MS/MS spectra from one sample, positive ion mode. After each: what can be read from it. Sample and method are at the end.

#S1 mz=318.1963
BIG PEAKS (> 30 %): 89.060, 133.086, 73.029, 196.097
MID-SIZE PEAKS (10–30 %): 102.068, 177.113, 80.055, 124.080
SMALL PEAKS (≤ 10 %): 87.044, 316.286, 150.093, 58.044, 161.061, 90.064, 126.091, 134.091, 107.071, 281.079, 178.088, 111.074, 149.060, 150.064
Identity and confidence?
Fragments with one fitting formula: 89.060 C4H9O2+, 87.044 C4H7O2+, 73.029 C3H5O2+. Possible markers: 89.060 (polyethylene glycol unit). Elutes at 206 s.

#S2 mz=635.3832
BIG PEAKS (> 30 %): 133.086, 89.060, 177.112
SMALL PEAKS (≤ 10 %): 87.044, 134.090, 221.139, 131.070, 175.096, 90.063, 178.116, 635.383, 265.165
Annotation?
Likely HO-PEG14-OH, OCCOCCOCCOCCOCCOCCOCCOCCOCCOCCOCCOCCOCCOCCO (C28H58O15, [M+H]+). Class: Organooxygen compounds. Confidence 0.82. Elutes at 208 s.
Fragment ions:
m/z 87.044 C4H7O2+
m/z 89.060 C4H9O2+ from *CCOCCO
m/z 131.070 C6H11O3+
m/z 133.086 C6H13O3+ from *CCOCCOCCO
m/z 175.096 C8H15O4+
m/z 177.112 C8H17O4+ from *CCOCCOCCOCCO
m/z 221.139 C10H21O5+ from *CCOCCOCCOCCOCCO
m/z 635.383 precursor
Chance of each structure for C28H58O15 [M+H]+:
HO-PEG14-OH, OCCOCCOCCOCCOCCOCCOCCOCCOCCOCCOCCOCCOCCOCCO 0.82
none of these 0.18

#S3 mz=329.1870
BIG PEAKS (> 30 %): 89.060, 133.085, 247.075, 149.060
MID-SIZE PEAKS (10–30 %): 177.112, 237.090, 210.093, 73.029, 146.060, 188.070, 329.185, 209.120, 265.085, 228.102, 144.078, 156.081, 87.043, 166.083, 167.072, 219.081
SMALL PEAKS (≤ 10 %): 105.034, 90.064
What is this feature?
Fragments with one fitting formula: 89.060 C4H9O2+, 87.043 C4H7O2+, 73.029 C3H5O2+. Possible markers: 89.060 (polyethylene glycol unit). Elutes at 209 s.

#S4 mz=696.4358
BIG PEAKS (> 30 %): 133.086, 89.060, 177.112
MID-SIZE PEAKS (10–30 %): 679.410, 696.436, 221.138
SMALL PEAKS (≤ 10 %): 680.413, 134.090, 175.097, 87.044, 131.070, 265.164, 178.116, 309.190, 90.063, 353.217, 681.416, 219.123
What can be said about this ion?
Likely HO-PEG15-OH, OCCOCCOCCOCCOCCOCCOCCOCCOCCOCCOCCOCCOCCOCCOCCO (C30H62O16, [M+NH4]+). Class: Organooxygen compounds. Confidence 0.76. Elutes at 211 s.
Fragment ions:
m/z 87.044 C4H7O2+
m/z 89.060 C4H9O2+ from *CCOCCO
m/z 131.070 C6H11O3+
m/z 133.086 C6H13O3+ from *CCOCCOCCO
m/z 175.097 C8H15O4+
m/z 177.112 C8H17O4+ from *CCOCCOCCOCCO
m/z 221.138 C10H21O5+ from *CCOCCOCCOCCOCCO
m/z 265.164 C12H25O6+ from *CCOCCOCCOCCOCCOCCO
m/z 679.410 C30H63O16+ loss of NH3
m/z 696.436 precursor
Chance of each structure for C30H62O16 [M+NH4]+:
HO-PEG15-OH, OCCOCCOCCOCCOCCOCCOCCOCCOCCOCCOCCOCCOCCOCCOCCO 0.76
none of these 0.24

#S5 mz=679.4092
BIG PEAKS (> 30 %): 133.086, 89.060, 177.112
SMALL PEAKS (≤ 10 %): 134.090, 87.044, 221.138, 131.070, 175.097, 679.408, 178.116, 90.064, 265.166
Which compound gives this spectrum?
Tentatively HO-PEG15-OH, OCCOCCOCCOCCOCCOCCOCCOCCOCCOCCOCCOCCOCCOCCOCCO (C30H62O16, [M+H]+). Class: Organooxygen compounds. Confidence 0.69. Elutes at 211 s.
Fragment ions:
m/z 87.044 C4H7O2+
m/z 89.060 C4H9O2+
m/z 131.070 C6H11O3+
m/z 133.086 C6H13O3+
m/z 175.097 C8H15O4+
m/z 177.112 C8H17O4+
m/z 221.138 C10H21O5+
m/z 679.408 precursor
Chance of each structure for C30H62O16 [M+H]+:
HO-PEG15-OH, OCCOCCOCCOCCOCCOCCOCCOCCOCCOCCOCCOCCOCCOCCOCCO 0.69
none of these 0.31

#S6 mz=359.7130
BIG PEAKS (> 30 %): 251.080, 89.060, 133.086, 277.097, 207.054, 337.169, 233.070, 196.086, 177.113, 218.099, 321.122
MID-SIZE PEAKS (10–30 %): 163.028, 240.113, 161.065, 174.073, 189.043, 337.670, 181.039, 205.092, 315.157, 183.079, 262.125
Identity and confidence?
Fragments with one fitting formula: 89.060 C4H9O2+. Possible markers: 89.060 (polyethylene glycol unit). Elutes at 212 s.

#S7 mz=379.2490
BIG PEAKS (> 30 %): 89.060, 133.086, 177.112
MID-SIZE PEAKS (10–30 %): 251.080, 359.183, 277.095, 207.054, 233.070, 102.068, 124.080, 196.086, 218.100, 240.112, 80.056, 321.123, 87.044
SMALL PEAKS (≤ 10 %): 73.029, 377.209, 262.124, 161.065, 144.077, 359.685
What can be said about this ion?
Fragments with one fitting formula: 89.060 C4H9O2+, 87.044 C4H7O2+, 73.029 C3H5O2+. Possible markers: 89.060 (polyethylene glycol unit). Elutes at 216 s.

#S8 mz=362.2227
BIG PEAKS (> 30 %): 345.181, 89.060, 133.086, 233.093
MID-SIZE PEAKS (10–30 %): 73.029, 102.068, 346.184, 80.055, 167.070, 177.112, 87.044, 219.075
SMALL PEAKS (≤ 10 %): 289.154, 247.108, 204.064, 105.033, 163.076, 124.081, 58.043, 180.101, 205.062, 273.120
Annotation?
Fragments with one fitting formula: 89.060 C4H9O2+, 87.044 C4H7O2+, 73.029 C3H5O2+. Possible markers: 89.060 (polyethylene glycol unit). Elutes at 217 s.

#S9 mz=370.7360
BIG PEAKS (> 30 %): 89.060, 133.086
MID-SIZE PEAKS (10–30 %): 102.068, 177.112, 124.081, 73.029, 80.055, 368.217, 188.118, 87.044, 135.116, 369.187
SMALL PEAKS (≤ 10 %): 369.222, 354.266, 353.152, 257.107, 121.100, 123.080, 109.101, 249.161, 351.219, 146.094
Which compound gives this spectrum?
Fragments with one fitting formula: 89.060 C4H9O2+, 87.044 C4H7O2+, 73.029 C3H5O2+. Possible markers: 89.060 (polyethylene glycol unit). Elutes at 217 s.

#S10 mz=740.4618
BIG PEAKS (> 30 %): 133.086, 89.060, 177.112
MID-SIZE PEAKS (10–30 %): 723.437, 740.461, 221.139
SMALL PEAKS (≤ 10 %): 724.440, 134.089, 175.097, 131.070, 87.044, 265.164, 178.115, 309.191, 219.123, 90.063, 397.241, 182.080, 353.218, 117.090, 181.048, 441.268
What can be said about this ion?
Tentatively HO-PEG16-OH, OCCOCCOCCOCCOCCOCCOCCOCCOCCOCCOCCOCCOCCOCCOCCOCCO (C32H66O17, [M+NH4]+). Class: Organooxygen compounds. Confidence 0.69. Elutes at 217 s.
Fragment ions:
m/z 87.044 C4H7O2+
m/z 89.060 C4H9O2+
m/z 131.070 C6H11O3+
m/z 133.086 C6H13O3+
m/z 175.097 C8H15O4+
m/z 177.112 C8H17O4+
m/z 221.139 C10H21O5+
m/z 265.164 C12H25O6+
m/z 723.437 C32H67O17+ loss of NH3
m/z 740.461 precursor
Chance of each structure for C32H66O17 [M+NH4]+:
HO-PEG16-OH, OCCOCCOCCOCCOCCOCCOCCOCCOCCOCCOCCOCCOCCOCCOCCOCCO 0.69
none of these 0.31

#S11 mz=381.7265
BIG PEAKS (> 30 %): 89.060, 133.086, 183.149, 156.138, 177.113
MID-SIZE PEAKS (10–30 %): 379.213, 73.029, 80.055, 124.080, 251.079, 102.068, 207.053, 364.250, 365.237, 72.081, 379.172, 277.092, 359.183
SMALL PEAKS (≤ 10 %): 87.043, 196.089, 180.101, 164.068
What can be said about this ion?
Fragments with one fitting formula: 89.060 C4H9O2+, 87.043 C4H7O2+, 73.029 C3H5O2+, 72.081 C4H10N+. Possible markers: 89.060 (polyethylene glycol unit). Elutes at 218 s.

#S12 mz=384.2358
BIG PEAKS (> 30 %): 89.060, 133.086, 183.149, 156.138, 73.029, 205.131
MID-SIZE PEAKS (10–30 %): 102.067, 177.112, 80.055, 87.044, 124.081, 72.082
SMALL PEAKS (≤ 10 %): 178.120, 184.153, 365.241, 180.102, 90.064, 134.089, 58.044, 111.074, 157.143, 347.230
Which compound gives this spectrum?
Fragments with one fitting formula: 89.060 C4H9O2+, 87.044 C4H7O2+, 73.029 C3H5O2+, 72.082 C4H10N+. Possible markers: 89.060 (polyethylene glycol unit). Elutes at 218 s.

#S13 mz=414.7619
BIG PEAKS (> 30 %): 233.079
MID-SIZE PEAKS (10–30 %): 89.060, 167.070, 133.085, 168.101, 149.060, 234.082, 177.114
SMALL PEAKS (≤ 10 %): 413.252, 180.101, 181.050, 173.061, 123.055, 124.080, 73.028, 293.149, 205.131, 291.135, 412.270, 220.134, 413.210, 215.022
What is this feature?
Fragments with one fitting formula: 89.060 C4H9O2+, 73.028 C3H5O2+. Possible markers: 89.060 (polyethylene glycol unit). Elutes at 224 s.

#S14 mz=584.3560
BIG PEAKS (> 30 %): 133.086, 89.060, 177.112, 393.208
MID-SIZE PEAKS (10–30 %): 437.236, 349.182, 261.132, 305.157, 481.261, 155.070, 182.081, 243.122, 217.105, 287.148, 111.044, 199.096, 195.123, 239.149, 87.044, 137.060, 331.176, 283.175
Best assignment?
Fragments with one fitting formula: 89.060 C4H9O2+, 87.044 C4H7O2+. Possible markers: 89.060 (polyethylene glycol unit). Ranked ion formulas (unconfirmed): C32H51NNaO7+ 0.11; C34H50NO7+ 0.10. Elutes at 225 s.

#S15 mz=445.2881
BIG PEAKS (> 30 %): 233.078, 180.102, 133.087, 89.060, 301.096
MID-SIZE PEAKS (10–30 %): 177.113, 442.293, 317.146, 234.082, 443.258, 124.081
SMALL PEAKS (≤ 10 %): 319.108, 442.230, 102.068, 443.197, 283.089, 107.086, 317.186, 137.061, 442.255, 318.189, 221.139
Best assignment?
Fragments with one fitting formula: 107.086 C8H11+, 89.060 C4H9O2+. Possible markers: 89.060 (polyethylene glycol unit). Elutes at 227 s.

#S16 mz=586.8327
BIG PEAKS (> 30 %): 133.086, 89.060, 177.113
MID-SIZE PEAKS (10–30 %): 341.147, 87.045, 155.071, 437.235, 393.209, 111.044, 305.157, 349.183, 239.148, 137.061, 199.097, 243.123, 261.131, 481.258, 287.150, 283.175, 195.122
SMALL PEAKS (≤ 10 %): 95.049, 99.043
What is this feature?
Fragments with one fitting formula: 89.060 C4H9O2+, 87.045 C4H7O2+. Possible markers: 89.060 (polyethylene glycol unit). Elutes at 227 s.

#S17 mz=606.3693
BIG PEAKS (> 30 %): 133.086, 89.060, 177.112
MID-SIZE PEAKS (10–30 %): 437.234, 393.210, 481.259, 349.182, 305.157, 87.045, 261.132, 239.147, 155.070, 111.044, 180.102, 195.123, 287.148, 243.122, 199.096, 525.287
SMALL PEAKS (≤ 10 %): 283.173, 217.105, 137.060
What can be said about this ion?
Fragments with one fitting formula: 89.060 C4H9O2+, 87.045 C4H7O2+. Possible markers: 89.060 (polyethylene glycol unit). Elutes at 229 s.

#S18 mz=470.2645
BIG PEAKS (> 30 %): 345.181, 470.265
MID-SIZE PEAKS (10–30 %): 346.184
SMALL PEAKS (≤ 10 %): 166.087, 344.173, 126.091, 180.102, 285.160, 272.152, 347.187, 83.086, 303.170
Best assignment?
Ranked ion formulas (unconfirmed): C26H36N3O5+ 0.10. Elutes at 235 s.

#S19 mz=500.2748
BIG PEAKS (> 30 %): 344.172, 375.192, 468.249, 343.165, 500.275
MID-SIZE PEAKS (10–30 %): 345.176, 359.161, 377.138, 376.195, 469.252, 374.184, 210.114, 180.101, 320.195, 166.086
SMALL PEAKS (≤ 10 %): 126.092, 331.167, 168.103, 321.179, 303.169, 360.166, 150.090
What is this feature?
Losses from the precursor: CH4O to 468.249. Ranked ion formulas (unconfirmed): C27H38N3O6+ 0.15. Elutes at 236 s.

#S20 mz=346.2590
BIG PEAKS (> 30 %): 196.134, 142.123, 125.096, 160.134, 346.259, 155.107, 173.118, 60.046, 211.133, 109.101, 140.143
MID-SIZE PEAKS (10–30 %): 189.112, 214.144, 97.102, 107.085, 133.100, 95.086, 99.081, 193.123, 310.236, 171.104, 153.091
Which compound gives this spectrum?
C18H36NO5+; most likely C18H35NO5 as [M+H]+. No structure assigned. Confidence 0.86. Elutes at 241 s.
Fragment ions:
m/z 95.086 C7H11+
m/z 97.102 C7H13+
m/z 99.081 C6H11O+
m/z 107.085 C8H11+
m/z 109.101 C8H13+
m/z 125.096 C8H13O+
m/z 133.100 C10H13+
m/z 140.143 C9H18N+
m/z 142.123 C8H16NO+
m/z 153.091 C9H13O2+
m/z 155.107 C9H15O2+
m/z 160.134 C8H18NO2+
m/z 171.104 C9H15O3+
m/z 173.118 C9H17O3+
m/z 189.112 C9H17O4+
m/z 214.144 C11H20NO3+
m/z 310.236 C18H32NO3+ loss of 2 H2O
m/z 346.259 precursor

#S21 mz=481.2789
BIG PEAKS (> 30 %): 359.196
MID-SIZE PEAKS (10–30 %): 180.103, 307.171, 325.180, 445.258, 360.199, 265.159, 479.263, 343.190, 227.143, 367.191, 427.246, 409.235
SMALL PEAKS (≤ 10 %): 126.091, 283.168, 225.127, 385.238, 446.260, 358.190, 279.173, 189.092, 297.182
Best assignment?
Ion formula probably C26H41O8+. This scan alone may not settle the call. Some main peaks are unassigned, so the spectrum may be mixed. Elutes at 243 s.

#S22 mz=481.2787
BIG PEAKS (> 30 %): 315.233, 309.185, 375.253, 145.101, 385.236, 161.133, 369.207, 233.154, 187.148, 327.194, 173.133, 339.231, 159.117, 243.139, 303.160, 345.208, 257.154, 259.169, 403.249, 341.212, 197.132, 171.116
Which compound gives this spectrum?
Ion formula probably C26H41O8+. This scan alone may not settle the call. Confidence 0.73. Elutes at 245 s.
Fragment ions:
m/z 145.101 C11H13+
m/z 159.117 C12H15+
m/z 161.133 C12H17+
m/z 171.116 C13H15+
m/z 173.133 C13H17+
m/z 187.148 C14H19+
m/z 197.132 C15H17+
m/z 233.154 C15H21O2+
m/z 243.139 C16H19O2+
m/z 257.154 C17H21O2+
m/z 259.169 C17H23O2+
m/z 303.160 C18H23O4+
m/z 315.233 C21H31O2+
m/z 339.231 C23H31O2+
m/z 345.208 C21H29O4+
m/z 369.207 C23H29O4+
m/z 375.253 C23H35O4+
m/z 385.236 C24H33O4+ loss of C2H8O4
m/z 403.249 C24H35O5+ loss of C2H6O3

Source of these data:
Organism or sample type: Homo sapiens
Mass spectrometer: impact
Study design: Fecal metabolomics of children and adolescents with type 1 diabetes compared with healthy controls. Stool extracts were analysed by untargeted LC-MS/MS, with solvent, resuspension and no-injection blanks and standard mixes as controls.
Clinical group: healthy
Material: feces
Method: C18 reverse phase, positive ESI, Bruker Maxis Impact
Extract: methanol-water (1:1)
Project: SEED Grants - - Fecal
Keywords: GNPS, SEED Grants, Metabolomics, Fecal
